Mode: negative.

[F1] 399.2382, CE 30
m/z = 59.014 | abundance = 100 | id = C2H3O2-
m/z = 124.416 | abundance = 31
m/z = 131.144 | abundance = 33 | id = C8H19O-
m/z = 344.989 | abundance = 34
Composition C21H35O7-; not identified further. Estimated probability 0.92. The spectrum may be mixed. tR 15.4 min.

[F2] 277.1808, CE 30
m/z = 59.014 | abundance = 80 | id = C2H3O2-
m/z = 87.009 | abundance = 27 | id = C3H3O3-
m/z = 205.071 | abundance = 32
m/z = 217.109 | abundance = 39
m/z = 277.182 | abundance = 100 | id = C17H25O3- (precursor)
Tentative composition C17H25O3-. Estimated probability 0.86. The spectrum may be mixed. tR 15.4 min.

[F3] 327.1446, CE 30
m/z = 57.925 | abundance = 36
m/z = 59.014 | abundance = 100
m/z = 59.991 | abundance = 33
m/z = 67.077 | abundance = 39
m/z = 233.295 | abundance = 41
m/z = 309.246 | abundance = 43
Tentative composition C16H23O7-. A better scan would help confirm this. The spectrum may be mixed. tR 15.4 min.

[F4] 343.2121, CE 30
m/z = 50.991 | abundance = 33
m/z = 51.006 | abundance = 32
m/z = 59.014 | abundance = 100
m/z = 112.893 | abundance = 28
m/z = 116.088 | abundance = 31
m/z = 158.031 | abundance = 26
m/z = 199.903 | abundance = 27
Tentative composition C18H31O6-. Much of the strong signal is not assigned to this ion. The spectrum may be mixed. tR 15.4 min.

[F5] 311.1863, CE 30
m/z = 59.014 | abundance = 74 | id = C2H3O2-
m/z = 75.002 | abundance = 48
m/z = 75.995 | abundance = 46
m/z = 223.207 | abundance = 100 | id = C15H27O- loss of C2O4
m/z = 267.196 | abundance = 56 | id = C16H27O3- loss of CO2
m/z = 311.182 | abundance = 50
Ion C17H27O5-, likely [M-H]- of C17H28O5; structure open. A better scan would help confirm this. Estimated probability 0.83. The spectrum may be mixed. tR 15.4 min.
Structure candidates for C17H28O5 [M-H]-, most likely first: 0.42 COC(C)(C)CCCC(C)CC=C(C(=O)O)C(C)=CC(=O)O; 0.58 not listed

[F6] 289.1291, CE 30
m/z = 57.035 | abundance = 6 | id = C3H5O-
m/z = 59.014 | abundance = 100 | id = C2H3O2-
m/z = 60.017 | abundance = 12
m/z = 65.079 | abundance = 6
m/z = 97.066 | abundance = 5 | id = C6H9O-
m/z = 107.090 | abundance = 6
m/z = 113.061 | abundance = 9 | id = C6H9O2-
m/z = 135.113 | abundance = 6
m/z = 138.171 | abundance = 6
m/z = 170.998 | abundance = 6
m/z = 204.976 | abundance = 7
m/z = 228.975 | abundance = 12
m/z = 280.918 | abundance = 5
m/z = 289.130 | abundance = 15 | id = C13H21O7- (precursor)
Composition C13H21O7-; not identified further. A better scan would help confirm this. Estimated probability 0.93. The spectrum may be mixed. tR 15.4 min.

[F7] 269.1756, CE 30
m/z = 59.014 | abundance = 60 | id = C2H3O2-
m/z = 72.993 | abundance = 60 | id = C2HO3-
m/z = 99.861 | abundance = 59
m/z = 269.177 | abundance = 100 | id = C15H25O4- (precursor)
Tentative composition C15H25O4-. Estimated probability 0.90. The spectrum may be mixed. tR 15.4 min.

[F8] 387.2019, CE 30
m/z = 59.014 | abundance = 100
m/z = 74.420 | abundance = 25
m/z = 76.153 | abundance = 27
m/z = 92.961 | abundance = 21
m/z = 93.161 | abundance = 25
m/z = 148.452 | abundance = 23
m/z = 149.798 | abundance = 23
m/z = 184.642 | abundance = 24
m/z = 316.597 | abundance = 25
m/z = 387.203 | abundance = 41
Tentative composition C19H31O8-. Much of the strong signal is not assigned to this ion. The spectrum may be mixed. tR 15.4 min.

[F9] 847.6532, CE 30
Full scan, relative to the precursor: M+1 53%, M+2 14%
m/z = 168.043 | abundance = 43 | id = C4H11NO4P-
m/z = 269.248 | abundance = 3
m/z = 281.249 | abundance = 8 | id = C18H33O2-
m/z = 282.252 | abundance = 5
m/z = 283.264 | abundance = 5 | id = C18H35O2-
m/z = 284.268 | abundance = 4
m/z = 295.264 | abundance = 4
m/z = 773.616 | abundance = 100 | id = C43H86N2O7P- loss of C3H6O2
m/z = 774.620 | abundance = 17
Probably SM 39:1;O3, C44H89N2O7P, as [M+CH3COO]-. Estimated probability 0.89. tR 15.4 min.

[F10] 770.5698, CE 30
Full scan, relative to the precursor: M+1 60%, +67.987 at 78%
m/z = 89.025 | abundance = 10 | id = C3H5O3-
m/z = 101.025 | abundance = 12 | id = C4H5O3-
m/z = 113.025 | abundance = 5 | id = C5H5O3-
m/z = 119.035 | abundance = 8 | id = C4H7O4-
m/z = 295.264 | abundance = 100 | id = C19H35O2-
m/z = 296.267 | abundance = 7
m/z = 403.262 | abundance = 7 | id = C21H40O5P-
m/z = 474.300 | abundance = 3
m/z = 492.308 | abundance = 4 | id = C24H47NO7P-
m/z = 590.553 | abundance = 18 | id = C38H72NO3-
m/z = 608.569 | abundance = 10
m/z = 770.575 | abundance = 31 | id = C43H81NO8P- (precursor)
Tentative composition C43H81NO8P-. The call may need more than this one scan. Estimated probability 0.73. tR 15.4 min.

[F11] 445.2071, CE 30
m/z = 59.014 | abundance = 100 | id = C2H3O2-
m/z = 97.066 | abundance = 26 | id = C6H9O-
m/z = 111.147 | abundance = 20
m/z = 113.061 | abundance = 20 | id = C6H9O2-
m/z = 117.883 | abundance = 17
m/z = 165.091 | abundance = 18
Tentative composition C21H33O10-. Estimated probability 0.62. The spectrum may be mixed. tR 15.4 min.

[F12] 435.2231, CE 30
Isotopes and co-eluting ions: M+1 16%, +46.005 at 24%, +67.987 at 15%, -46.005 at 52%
m/z = 57.035 | abundance = 39 | id = C3H5O-
m/z = 59.014 | abundance = 100 | id = C2H3O2-
m/z = 94.022 | abundance = 40
m/z = 97.067 | abundance = 39 | id = C6H9O-
m/z = 99.046 | abundance = 48 | id = C5H7O2-
m/z = 250.303 | abundance = 40
m/z = 255.236 | abundance = 48
m/z = 388.017 | abundance = 39
Composition C20H35O10-; not identified further. A better scan would help confirm this. Estimated probability 0.91. tR 15.4 min.

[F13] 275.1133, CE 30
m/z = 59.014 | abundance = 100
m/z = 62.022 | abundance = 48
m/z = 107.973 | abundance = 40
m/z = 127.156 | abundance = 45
Tentative composition C12H19O7-. The spectrum may be mixed. tR 15.4 min.

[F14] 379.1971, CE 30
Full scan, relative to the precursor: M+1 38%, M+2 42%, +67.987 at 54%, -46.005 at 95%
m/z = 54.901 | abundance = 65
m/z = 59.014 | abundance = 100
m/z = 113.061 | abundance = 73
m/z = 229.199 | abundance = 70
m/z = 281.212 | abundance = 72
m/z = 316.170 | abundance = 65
Tentative composition C17H31O9-. A better scan would help confirm this. Much of the strong signal is not assigned to this ion. tR 15.4 min.

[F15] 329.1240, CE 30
m/z = 59.014 | abundance = 100 | id = C2H3O2-
m/z = 87.009 | abundance = 23 | id = C3H3O3-
m/z = 99.045 | abundance = 22 | id = C5H7O2-
m/z = 143.072 | abundance = 29 | id = C7H11O3-
m/z = 147.030 | abundance = 21 | id = C5H7O5-
m/z = 263.148 | abundance = 18
m/z = 325.152 | abundance = 18
Tentative composition C15H21O8-. A better scan would help confirm this. Estimated probability 0.83. The spectrum may be mixed. tR 15.4 min.

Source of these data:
Organism: Caenorhabditis elegans
MS platform: Thermo Orbitrap ID-X Tribrid
Study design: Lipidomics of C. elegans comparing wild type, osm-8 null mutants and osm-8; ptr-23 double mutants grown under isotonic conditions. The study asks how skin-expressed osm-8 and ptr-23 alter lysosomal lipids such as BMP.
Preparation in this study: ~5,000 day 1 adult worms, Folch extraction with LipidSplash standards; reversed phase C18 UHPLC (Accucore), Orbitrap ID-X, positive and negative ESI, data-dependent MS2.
Time: day 1 adult
Genotype: osm-8(dr170) mutant
Material: whole worms (day 1 adults)
Method: negative mode lipidomics, C18
Medium: NGM plates with OP50, 51 mM NaCl
Study: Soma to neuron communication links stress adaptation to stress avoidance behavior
